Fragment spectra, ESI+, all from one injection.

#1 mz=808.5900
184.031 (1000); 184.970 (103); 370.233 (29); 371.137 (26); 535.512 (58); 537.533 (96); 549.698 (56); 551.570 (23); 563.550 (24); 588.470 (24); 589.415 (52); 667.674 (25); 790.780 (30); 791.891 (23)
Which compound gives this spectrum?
A weak lead: PC O-36:3;O, C44H84NO8P, [M+Na]+. Observed at 61.3 min.
Fragment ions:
535.512 = C33H68NaO3+

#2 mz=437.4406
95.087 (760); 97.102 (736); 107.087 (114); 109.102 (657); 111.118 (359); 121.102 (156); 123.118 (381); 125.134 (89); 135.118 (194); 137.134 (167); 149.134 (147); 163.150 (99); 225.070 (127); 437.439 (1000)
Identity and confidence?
Ion C29H57O2+, likely [M+H]+ of C29H56O2; structure open. Observed at 62.3 min.
Fragment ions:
95.087 = C7H11+
97.102 = C7H13+
107.087 = C8H11+
109.102 = C8H13+
111.118 = C8H15+
121.102 = C9H13+
123.118 = C9H15+
125.134 = C9H17+
135.118 = C10H15+
137.134 = C10H17+
149.134 = C11H17+
163.150 = C12H19+
437.439 = C29H57O2+ (precursor)

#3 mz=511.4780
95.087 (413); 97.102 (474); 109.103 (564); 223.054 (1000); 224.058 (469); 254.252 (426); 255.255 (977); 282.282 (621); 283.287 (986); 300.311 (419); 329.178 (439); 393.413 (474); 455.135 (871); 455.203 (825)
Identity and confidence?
Ion formula probably C32H63O4+. A better scan would help confirm this. Observed at 61.6 min.

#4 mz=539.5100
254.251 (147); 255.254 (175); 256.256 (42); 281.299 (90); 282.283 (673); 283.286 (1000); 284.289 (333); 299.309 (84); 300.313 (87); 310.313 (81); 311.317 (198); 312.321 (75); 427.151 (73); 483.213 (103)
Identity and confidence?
Ion formula probably C34H67O4+. This spectrum alone may not be enough to confirm it. Much of the strong signal is not assigned to this ion. Observed at 63.2 min.

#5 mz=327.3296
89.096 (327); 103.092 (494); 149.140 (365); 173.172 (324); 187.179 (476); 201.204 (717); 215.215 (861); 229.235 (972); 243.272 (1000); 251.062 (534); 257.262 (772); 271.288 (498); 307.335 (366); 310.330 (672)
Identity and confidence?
Ion formula probably C21H43O2+. A better scan would help confirm this. Much of the strong signal is not assigned to this ion. Observed at 61.5 min.

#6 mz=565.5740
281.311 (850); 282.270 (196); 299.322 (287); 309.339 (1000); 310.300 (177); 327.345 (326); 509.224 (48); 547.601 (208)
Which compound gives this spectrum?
Composition C36H73N2O2+; not identified further. A better scan would help confirm this. Observed at 62.6 min.

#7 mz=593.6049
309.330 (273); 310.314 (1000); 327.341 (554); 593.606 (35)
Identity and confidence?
Likely CCCCCCCCCCCCCCCCCC(=O)NCCNC(=O)CCCCCCCCCCCCCCCCC or a close isomer (C38H76N2O2, [M+H]+). Observed at 61.0 min.
Candidates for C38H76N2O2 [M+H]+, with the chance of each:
CCCCCCCCCCCCCCCCCC(=O)NCCNC(=O)CCCCCCCCCCCCCCCCC, p=0.75
none of these, p=0.25
Fragment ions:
309.330 = C20H41N2+
310.314 = C20H40NO+
327.341 = C20H43N2O+
593.606 = C38H77N2O2+ (precursor)

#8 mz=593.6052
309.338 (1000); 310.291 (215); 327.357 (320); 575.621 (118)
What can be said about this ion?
Composition C38H77N2O2+; not identified further. A better scan would help confirm this. Observed at 63.0 min.

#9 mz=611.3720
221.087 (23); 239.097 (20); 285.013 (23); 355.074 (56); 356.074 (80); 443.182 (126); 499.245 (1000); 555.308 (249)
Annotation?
Ion formula probably C40H52O3P+. Class: Benzene and substituted derivatives. Observed at 62.5 min.
Candidates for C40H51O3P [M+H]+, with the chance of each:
CC(C)(C)c1ccc(OP(Oc2ccc(-c3ccccc3)cc2)Oc2ccc(C(C)(C)C)cc2C(C)(C)C)c(C(C)(C)C)c1 (in silico), p=0.10
none of these, p=0.90
Fragment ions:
443.182 = C28H28O3P+ (loss of C12H24)
499.245 = C32H36O3P+ (loss of C8H16)
555.308 = C36H44O3P+ (loss of C4H8)

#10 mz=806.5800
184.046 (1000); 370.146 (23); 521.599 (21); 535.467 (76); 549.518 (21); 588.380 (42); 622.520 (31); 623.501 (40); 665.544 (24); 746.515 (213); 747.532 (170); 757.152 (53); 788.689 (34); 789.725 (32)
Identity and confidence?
Ion C46H81NO8P+, likely [M+H]+ of C46H80NO8P; structure open. Observed at 63.1 min.
Fragment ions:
747.532 = C43H74NO7P+•

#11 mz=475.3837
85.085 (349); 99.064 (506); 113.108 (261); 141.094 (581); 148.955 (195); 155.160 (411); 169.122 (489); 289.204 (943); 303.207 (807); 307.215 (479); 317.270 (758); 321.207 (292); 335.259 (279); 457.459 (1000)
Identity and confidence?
Composition C30H51O4+; not identified further. A better scan would help confirm this. Much of the strong signal is not assigned to this ion. Observed at 62.0 min.

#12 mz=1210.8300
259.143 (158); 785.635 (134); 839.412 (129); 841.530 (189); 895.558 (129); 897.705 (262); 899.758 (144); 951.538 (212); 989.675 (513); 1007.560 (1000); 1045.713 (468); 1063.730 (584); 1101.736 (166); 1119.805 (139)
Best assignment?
Ion formula probably C61H109N11NaO12+. A better scan would help confirm this. Observed at 61.3 min.

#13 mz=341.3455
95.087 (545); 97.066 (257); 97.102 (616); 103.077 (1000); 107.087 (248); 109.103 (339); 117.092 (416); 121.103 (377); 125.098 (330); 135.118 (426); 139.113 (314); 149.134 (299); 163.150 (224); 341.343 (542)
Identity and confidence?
Formula candidates: C22H45O2+ (score 0.57, explains 100%). Top candidate: [M+H]+ of C22H44O2. Assuming C22H45O2+: main product ions: 163.150 C12H19+, 149.134 C11H17+, 139.113 C9H15O+, 135.118 C10H15+, 125.098 C8H13O+, 121.103 C9H13+, 117.092 C6H13O2+, 109.103 C8H13+, 107.087 C8H11+, 103.077 C5H11O2+, 97.102 C7H13+, 97.066 C6H9O+, 95.087 C7H11+. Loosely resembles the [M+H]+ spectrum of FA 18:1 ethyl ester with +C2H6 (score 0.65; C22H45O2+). Observed at 63.1 min.

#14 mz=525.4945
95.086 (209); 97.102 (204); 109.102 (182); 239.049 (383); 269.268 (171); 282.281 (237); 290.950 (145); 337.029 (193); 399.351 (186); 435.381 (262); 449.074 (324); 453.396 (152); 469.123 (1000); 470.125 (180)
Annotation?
By mass alone: 109.102 C8H13+, 97.102 C7H13+, 95.086 C7H11+. Observed at 62.1 min.

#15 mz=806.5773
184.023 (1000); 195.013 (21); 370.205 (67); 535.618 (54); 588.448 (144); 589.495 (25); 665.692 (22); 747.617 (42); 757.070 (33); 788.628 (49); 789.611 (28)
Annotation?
Ion formula probably C46H81NO8P+. Observed at 61.0 min.

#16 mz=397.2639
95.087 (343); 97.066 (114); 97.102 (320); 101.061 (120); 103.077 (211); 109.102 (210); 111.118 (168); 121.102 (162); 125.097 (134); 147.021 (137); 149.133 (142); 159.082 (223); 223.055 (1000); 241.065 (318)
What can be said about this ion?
By mass alone: 121.102 C9H13+, 111.118 C8H15+, 109.102 C8H13+, 103.077 C5H11O2+, 101.061 C5H9O2+, 97.102 C7H13+, 97.066 C6H9O+, 95.087 C7H11+. Observed at 62.7 min.

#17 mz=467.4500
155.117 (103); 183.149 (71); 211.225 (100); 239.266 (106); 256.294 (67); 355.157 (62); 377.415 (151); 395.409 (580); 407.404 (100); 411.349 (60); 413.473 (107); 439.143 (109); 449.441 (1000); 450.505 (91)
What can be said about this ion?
Ion C30H59O3+, likely [M+H]+ of C30H58O3; structure open. Observed at 61.4 min.

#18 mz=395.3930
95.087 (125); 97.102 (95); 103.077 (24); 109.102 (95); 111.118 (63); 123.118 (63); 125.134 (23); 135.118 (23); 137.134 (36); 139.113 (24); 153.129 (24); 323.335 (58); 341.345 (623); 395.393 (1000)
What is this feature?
Ion formula probably C26H51O2+. Observed at 63.1 min.
Fragment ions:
95.087 = C7H11+
97.102 = C7H13+
109.102 = C8H13+
111.118 = C8H15+
123.118 = C9H15+
137.134 = C10H17+
323.335 = C22H43O+ (loss of C4H8O)
341.345 = C22H45O2+ (loss of C4H6)
395.393 = C26H51O2+ (precursor)

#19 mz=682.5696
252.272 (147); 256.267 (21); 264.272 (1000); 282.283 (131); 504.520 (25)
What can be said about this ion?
Likely the lipid HexCer 34:1;O2 (C40H77NO8, [M+H-H2O]+). Observed at 61.9 min.
Fragment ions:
252.272 = C17H34N+
264.272 = C18H34N+
282.283 = C18H36NO+

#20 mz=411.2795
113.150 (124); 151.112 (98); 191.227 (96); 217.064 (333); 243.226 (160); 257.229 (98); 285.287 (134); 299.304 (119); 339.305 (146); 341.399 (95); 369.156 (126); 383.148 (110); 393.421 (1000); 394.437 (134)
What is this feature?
Ion formula probably C23H39O6+. A better scan would help confirm this. Observed at 62.7 min.

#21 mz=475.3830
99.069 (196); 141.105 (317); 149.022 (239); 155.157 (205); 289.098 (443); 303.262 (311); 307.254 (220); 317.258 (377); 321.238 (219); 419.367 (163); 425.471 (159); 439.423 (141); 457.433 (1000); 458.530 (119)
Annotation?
Ion formula probably C30H51O4+. A better scan would help confirm this. Much of the strong signal is not assigned to this ion. Observed at 63.1 min.

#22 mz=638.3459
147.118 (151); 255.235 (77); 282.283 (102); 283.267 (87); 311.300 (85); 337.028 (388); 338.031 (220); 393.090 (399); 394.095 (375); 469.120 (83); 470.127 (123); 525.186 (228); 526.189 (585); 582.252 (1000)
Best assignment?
By mass alone: 147.118 C11H15+. Observed at 62.6 min.

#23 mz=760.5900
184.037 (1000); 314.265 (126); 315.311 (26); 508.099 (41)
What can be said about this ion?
Composition C42H83NO8P+; not identified further. A better scan would help confirm this. Observed at 61.9 min.

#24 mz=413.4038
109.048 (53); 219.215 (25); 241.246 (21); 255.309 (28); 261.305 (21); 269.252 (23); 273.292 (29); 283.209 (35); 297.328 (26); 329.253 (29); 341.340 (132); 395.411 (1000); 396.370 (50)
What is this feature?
Ion formula probably C26H53O3+. A better scan would help confirm this. Much of the strong signal is not assigned to this ion. Observed at 63.2 min.

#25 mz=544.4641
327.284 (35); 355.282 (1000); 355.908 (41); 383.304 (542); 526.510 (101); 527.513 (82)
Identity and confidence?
Composition C31H62NO6+; not identified further. A better scan would help confirm this. Observed at 62.9 min.

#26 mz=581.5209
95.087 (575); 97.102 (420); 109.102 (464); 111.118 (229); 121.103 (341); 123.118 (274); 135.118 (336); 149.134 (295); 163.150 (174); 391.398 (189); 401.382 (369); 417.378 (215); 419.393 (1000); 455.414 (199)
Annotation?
Ion formula probably C36H69O5+. Observed at 61.1 min.
Fragment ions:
95.087 = C7H11+
97.102 = C7H13+
109.102 = C8H13+
111.118 = C8H15+
121.103 = C9H13+
123.118 = C9H15+
135.118 = C10H15+
149.134 = C11H17+
163.150 = C12H19+
391.398 = C27H51O+ (loss of C9H18O4)
419.393 = C28H51O2+ (loss of C8H18O3)
455.414 = C28H55O4+ (loss of C8H14O)

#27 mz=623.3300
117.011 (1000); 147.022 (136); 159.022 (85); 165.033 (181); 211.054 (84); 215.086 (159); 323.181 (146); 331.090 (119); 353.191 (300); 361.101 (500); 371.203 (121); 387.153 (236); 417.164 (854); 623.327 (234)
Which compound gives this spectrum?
Formula candidates: C33H53O7P2+ (score 0.27, explains 94%). Observed at 60.8 min.

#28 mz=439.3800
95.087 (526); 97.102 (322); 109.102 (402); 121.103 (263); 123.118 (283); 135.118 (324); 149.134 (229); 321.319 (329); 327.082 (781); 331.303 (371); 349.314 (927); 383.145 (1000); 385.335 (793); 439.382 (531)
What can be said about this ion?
By mass alone: 149.134 C11H17+, 135.118 C10H15+, 123.118 C9H15+, 121.103 C9H13+, 109.102 C8H13+, 97.102 C7H13+, 95.087 C7H11+. Observed at 61.1 min.

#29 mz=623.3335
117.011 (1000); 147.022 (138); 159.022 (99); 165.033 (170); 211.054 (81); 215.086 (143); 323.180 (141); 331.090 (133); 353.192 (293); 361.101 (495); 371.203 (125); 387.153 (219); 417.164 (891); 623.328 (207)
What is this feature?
Formula candidates: C33H53O7P2+ (score 0.15, explains 97%). Observed at 62.9 min.

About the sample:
Sample origin: Mus musculus
Instrument: LTQ Orbitrap Velos
Preparation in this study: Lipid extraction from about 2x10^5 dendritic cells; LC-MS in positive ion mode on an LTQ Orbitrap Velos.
Treatment: mock inoculum
Method: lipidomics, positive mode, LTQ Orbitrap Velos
Time: 24 h
Material: dendritic cells
Project: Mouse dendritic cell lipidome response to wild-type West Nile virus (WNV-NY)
Tags: omics, proteomics, West Nile virus
